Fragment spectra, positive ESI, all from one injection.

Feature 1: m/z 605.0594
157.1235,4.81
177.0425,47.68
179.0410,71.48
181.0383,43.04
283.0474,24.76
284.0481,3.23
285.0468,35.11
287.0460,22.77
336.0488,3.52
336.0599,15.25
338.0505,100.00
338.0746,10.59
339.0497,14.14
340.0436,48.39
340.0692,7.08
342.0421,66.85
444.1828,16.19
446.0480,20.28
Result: Likely inorganic or metal-containing ion. This scan alone may not settle the call. Estimated probability 0.76. Retention 21 s.

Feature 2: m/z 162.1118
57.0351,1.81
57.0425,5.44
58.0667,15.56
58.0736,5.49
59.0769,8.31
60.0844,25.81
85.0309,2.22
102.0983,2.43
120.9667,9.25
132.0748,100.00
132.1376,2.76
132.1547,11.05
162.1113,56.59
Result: Ion formula C7H16NO3+; adduct and structure open. This scan alone may not settle the call. Much of the strong signal is not assigned to this ion. Retention 22 s.

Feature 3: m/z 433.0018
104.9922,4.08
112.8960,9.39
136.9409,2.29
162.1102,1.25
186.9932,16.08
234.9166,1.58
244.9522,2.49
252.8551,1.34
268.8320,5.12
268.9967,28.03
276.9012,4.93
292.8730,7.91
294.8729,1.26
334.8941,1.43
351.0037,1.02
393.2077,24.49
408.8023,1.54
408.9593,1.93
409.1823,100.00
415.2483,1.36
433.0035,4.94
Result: Probably not a sample metabolite as such: salt cluster ion, C10H15O10Na6+. This scan alone may not settle the call. Estimated probability 0.76. Retention 23 s.

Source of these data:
Species: Homo sapiens
Study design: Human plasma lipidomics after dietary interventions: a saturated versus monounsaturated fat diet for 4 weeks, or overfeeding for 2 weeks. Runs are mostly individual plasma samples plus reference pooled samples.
This injection: material: plasma
Dataset: Metabolomics Workbench ST000668 - GNPS - Diet manipulation on the lipidome
